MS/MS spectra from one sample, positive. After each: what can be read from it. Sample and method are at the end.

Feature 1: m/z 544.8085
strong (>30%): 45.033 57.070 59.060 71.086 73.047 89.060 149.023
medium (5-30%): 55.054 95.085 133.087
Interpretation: By mass alone: 95.085 C7H11+, 89.060 C4H9O2+, 71.086 C5H11+, 59.060 C2H7N2+, 57.070 C4H9+, 55.054 C4H7+, 45.033 C2H5O+. Possible markers: 89.060 (polyethylene glycol unit). RT = 14.0 min

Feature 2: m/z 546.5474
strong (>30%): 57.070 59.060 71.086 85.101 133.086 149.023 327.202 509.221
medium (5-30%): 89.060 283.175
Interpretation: By mass alone: 133.086 C6H13O3+, 89.060 C4H9O2+, 85.101 C6H13+, 71.086 C5H11+, 59.060 C2H7N2+, 57.070 C4H9+. Possible markers: 133.086 (polyethylene glycol unit), 89.060 (polyethylene glycol unit). RT = 14.0 min

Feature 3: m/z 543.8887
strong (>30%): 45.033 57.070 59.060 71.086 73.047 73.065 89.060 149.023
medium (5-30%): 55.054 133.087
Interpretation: By mass alone: 89.060 C4H9O2+, 73.065 C4H9O+, 71.086 C5H11+, 59.060 C2H7N2+, 57.070 C4H9+, 55.054 C4H7+, 45.033 C2H5O+. Possible markers: 89.060 (polyethylene glycol unit). RT = 14.0 min

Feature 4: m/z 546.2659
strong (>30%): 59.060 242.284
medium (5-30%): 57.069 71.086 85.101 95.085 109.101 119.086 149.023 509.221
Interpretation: By mass alone: 149.023 C8H5O3+, 119.086 C9H11+, 109.101 C8H13+, 95.085 C7H11+, 85.101 C6H13+, 71.086 C5H11+, 59.060 C2H7N2+. RT = 13.6 min

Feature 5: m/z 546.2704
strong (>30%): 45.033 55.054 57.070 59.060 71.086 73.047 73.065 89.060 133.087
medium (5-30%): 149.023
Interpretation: Best ion formula, uncertain: C29H40NO9+. The call may need more than this one scan. RT = 14.0 min.
Annotated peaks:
- 149.023: C8H5O3+
- 133.087: C6H13O3+
- 89.060: C4H9O2+
- 73.065: C4H9O+
- 71.086: C5H11+
- 57.070: C4H9+
- 55.054: C4H7+
- 45.033: C2H5O+

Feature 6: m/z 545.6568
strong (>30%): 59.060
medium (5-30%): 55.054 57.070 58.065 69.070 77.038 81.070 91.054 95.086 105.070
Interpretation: By mass alone: 105.070 C8H9+, 95.086 C7H11+, 91.054 C7H7+, 81.070 C6H9+, 77.038 C6H5+, 69.070 C5H9+, 59.060 C2H7N2+, 58.065 C3H8N+, 57.070 C4H9+, 55.054 C4H7+. Possible markers: 91.054 (benzyl or tropylium). RT = 13.3 min

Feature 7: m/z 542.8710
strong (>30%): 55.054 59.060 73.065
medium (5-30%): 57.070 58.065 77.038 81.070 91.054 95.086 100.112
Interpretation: By mass alone: 100.112 C6H14N+, 95.086 C7H11+, 91.054 C7H7+, 81.070 C6H9+, 77.038 C6H5+, 73.065 C4H9O+, 59.060 C2H7N2+, 58.065 C3H8N+, 57.070 C4H9+, 55.054 C4H7+. Possible markers: 91.054 (benzyl or tropylium). RT = 13.4 min

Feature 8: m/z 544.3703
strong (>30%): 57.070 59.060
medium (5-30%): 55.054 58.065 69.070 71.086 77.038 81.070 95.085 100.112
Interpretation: By mass alone: 100.112 C6H14N+, 95.085 C7H11+, 81.070 C6H9+, 77.038 C6H5+, 71.086 C5H11+, 69.070 C5H9+, 59.060 C2H7N2+, 58.065 C3H8N+, 57.070 C4H9+, 55.054 C4H7+. RT = 13.5 min

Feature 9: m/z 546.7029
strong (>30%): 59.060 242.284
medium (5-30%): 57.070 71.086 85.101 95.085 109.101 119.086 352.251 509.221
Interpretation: By mass alone: 119.086 C9H11+, 109.101 C8H13+, 95.085 C7H11+, 85.101 C6H13+, 71.086 C5H11+, 59.060 C2H7N2+, 57.070 C4H9+. RT = 13.5 min

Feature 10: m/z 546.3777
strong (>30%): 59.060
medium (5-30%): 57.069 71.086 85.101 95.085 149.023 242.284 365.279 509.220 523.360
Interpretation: By mass alone: 149.023 C8H5O3+, 95.085 C7H11+, 85.101 C6H13+, 71.086 C5H11+, 59.060 C2H7N2+, 57.069 C4H9+. RT = 13.7 min

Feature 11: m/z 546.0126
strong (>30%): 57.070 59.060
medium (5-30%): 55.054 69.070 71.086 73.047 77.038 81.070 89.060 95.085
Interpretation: By mass alone: 95.085 C7H11+, 89.060 C4H9O2+, 81.070 C6H9+, 77.038 C6H5+, 71.086 C5H11+, 69.070 C5H9+, 59.060 C2H7N2+, 57.070 C4H9+, 55.054 C4H7+. Possible markers: 89.060 (polyethylene glycol unit). RT = 13.6 min

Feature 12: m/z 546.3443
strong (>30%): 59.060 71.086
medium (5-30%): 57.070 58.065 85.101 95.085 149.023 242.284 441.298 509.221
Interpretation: By mass alone: 95.085 C7H11+, 85.101 C6H13+, 71.086 C5H11+, 59.060 C2H7N2+, 58.065 C3H8N+, 57.070 C4H9+. RT = 13.8 min

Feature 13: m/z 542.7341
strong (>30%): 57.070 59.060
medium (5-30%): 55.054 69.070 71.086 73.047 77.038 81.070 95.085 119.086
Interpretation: By mass alone: 119.086 C9H11+, 95.085 C7H11+, 81.070 C6H9+, 77.038 C6H5+, 71.086 C5H11+, 69.070 C5H9+, 59.060 C2H7N2+, 57.070 C4H9+, 55.054 C4H7+. RT = 13.5 min

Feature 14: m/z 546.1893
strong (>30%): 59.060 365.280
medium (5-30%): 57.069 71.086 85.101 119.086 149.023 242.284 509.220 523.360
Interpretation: By mass alone: 149.023 C8H5O3+, 119.086 C9H11+, 85.101 C6H13+, 71.086 C5H11+, 59.060 C2H7N2+, 57.069 C4H9+. Possible markers: 149.023 (phthalate). RT = 13.7 min

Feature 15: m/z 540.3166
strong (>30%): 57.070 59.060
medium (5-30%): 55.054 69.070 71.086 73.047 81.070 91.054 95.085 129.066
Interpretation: By mass alone: 129.066 C5H9N2O2+, 95.085 C7H11+, 91.054 C7H7+, 81.070 C6H9+, 71.086 C5H11+, 69.070 C5H9+, 59.060 C2H7N2+, 57.070 C4H9+, 55.054 C4H7+. Possible markers: 91.054 (benzyl or tropylium). RT = 13.7 min

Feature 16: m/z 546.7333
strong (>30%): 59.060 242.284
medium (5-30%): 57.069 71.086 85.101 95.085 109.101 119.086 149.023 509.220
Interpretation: By mass alone: 149.023 C8H5O3+, 119.086 C9H11+, 109.101 C8H13+, 95.085 C7H11+, 85.101 C6H13+, 71.086 C5H11+, 59.060 C2H7N2+, 57.069 C4H9+. RT = 13.6 min

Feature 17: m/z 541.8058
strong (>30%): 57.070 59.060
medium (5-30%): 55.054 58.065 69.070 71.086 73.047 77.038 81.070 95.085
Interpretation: By mass alone: 95.085 C7H11+, 81.070 C6H9+, 77.038 C6H5+, 71.086 C5H11+, 69.070 C5H9+, 59.060 C2H7N2+, 58.065 C3H8N+, 57.070 C4H9+, 55.054 C4H7+. RT = 13.5 min

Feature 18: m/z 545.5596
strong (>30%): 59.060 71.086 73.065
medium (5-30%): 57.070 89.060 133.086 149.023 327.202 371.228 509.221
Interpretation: By mass alone: 133.086 C6H13O3+, 89.060 C4H9O2+, 73.065 C4H9O+, 71.086 C5H11+, 59.060 C2H7N2+, 57.070 C4H9+. Possible markers: 133.086 (polyethylene glycol unit), 89.060 (polyethylene glycol unit). RT = 14.0 min

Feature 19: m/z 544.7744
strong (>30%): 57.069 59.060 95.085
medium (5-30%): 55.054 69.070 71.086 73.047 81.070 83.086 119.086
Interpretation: By mass alone: 119.086 C9H11+, 95.085 C7H11+, 83.086 C6H11+, 81.070 C6H9+, 71.086 C5H11+, 69.070 C5H9+, 59.060 C2H7N2+, 57.069 C4H9+, 55.054 C4H7+. RT = 13.6 min

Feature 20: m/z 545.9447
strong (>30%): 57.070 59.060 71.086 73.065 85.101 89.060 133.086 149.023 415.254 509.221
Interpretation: By mass alone: 133.086 C6H13O3+, 89.060 C4H9O2+, 85.101 C6H13+, 73.065 C4H9O+, 71.086 C5H11+, 59.060 C2H7N2+, 57.070 C4H9+. Possible markers: 133.086 (polyethylene glycol unit), 89.060 (polyethylene glycol unit). RT = 14.1 min

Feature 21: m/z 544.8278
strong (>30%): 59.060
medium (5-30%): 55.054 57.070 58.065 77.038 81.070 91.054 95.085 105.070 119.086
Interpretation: By mass alone: 119.086 C9H11+, 105.070 C8H9+, 95.085 C7H11+, 91.054 C7H7+, 81.070 C6H9+, 77.038 C6H5+, 59.060 C2H7N2+, 58.065 C3H8N+, 57.070 C4H9+, 55.054 C4H7+. Possible markers: 91.054 (benzyl or tropylium). RT = 13.3 min

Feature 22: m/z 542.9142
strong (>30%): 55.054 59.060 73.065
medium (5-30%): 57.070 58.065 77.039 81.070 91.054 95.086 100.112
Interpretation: By mass alone: 100.112 C6H14N+, 95.086 C7H11+, 91.054 C7H7+, 81.070 C6H9+, 77.039 C6H5+, 73.065 C4H9O+, 59.060 C2H7N2+, 58.065 C3H8N+, 57.070 C4H9+, 55.054 C4H7+. Possible markers: 91.054 (benzyl or tropylium). RT = 13.4 min

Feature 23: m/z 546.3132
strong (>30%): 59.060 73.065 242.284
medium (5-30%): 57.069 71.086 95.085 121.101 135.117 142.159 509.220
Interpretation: Formula candidates: C24H44N5O9+ (score 0.13, explains 85%). By mass alone: 142.159 C9H20N+, 135.117 C10H15+, 121.101 C9H13+, 95.085 C7H11+, 73.065 C4H9O+, 71.086 C5H11+, 59.060 C2H7N2+, 57.069 C4H9+. RT = 13.4 min

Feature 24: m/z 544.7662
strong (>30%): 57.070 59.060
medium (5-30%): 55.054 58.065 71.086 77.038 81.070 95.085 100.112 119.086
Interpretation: By mass alone: 119.086 C9H11+, 100.112 C6H14N+, 95.085 C7H11+, 81.070 C6H9+, 77.038 C6H5+, 71.086 C5H11+, 59.060 C2H7N2+, 58.065 C3H8N+, 57.070 C4H9+, 55.054 C4H7+. RT = 13.5 min

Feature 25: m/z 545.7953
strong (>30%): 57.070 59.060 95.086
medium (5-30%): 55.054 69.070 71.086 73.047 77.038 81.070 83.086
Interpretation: By mass alone: 95.086 C7H11+, 83.086 C6H11+, 81.070 C6H9+, 77.038 C6H5+, 71.086 C5H11+, 69.070 C5H9+, 59.060 C2H7N2+, 57.070 C4H9+, 55.054 C4H7+. RT = 13.6 min

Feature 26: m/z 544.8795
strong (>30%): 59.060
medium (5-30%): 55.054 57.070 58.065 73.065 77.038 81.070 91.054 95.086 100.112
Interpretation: By mass alone: 100.112 C6H14N+, 95.086 C7H11+, 91.054 C7H7+, 81.070 C6H9+, 77.038 C6H5+, 73.065 C4H9O+, 59.060 C2H7N2+, 58.065 C3H8N+, 57.070 C4H9+, 55.054 C4H7+. Possible markers: 91.054 (benzyl or tropylium). RT = 13.4 min

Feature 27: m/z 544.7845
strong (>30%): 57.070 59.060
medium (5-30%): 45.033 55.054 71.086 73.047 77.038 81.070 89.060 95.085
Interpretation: By mass alone: 95.085 C7H11+, 89.060 C4H9O2+, 81.070 C6H9+, 77.038 C6H5+, 71.086 C5H11+, 59.060 C2H7N2+, 57.070 C4H9+, 55.054 C4H7+, 45.033 C2H5O+. Possible markers: 89.060 (polyethylene glycol unit). RT = 13.8 min

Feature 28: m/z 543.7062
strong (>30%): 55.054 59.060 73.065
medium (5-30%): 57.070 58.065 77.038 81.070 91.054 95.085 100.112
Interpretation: By mass alone: 100.112 C6H14N+, 95.085 C7H11+, 91.054 C7H7+, 81.070 C6H9+, 77.038 C6H5+, 73.065 C4H9O+, 59.060 C2H7N2+, 58.065 C3H8N+, 57.070 C4H9+, 55.054 C4H7+. Possible markers: 91.054 (benzyl or tropylium). RT = 13.4 min

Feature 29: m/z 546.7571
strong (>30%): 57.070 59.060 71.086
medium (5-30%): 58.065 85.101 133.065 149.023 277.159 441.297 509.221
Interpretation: By mass alone: 85.101 C6H13+, 71.086 C5H11+, 59.060 C2H7N2+, 58.065 C3H8N+, 57.070 C4H9+. RT = 13.9 min

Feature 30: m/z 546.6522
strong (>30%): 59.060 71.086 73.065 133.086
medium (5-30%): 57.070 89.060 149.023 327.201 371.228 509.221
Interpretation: By mass alone: 133.086 C6H13O3+, 89.060 C4H9O2+, 73.065 C4H9O+, 71.086 C5H11+, 59.060 C2H7N2+, 57.070 C4H9+. Possible markers: 133.086 (polyethylene glycol unit), 89.060 (polyethylene glycol unit). RT = 14.0 min

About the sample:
Species named by the depositors: Water
Study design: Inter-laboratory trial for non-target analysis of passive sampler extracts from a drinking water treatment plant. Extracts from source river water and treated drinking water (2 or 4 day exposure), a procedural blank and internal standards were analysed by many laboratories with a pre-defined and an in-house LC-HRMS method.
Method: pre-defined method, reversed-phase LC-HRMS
Material: drinking water passive sampler extract
Accession: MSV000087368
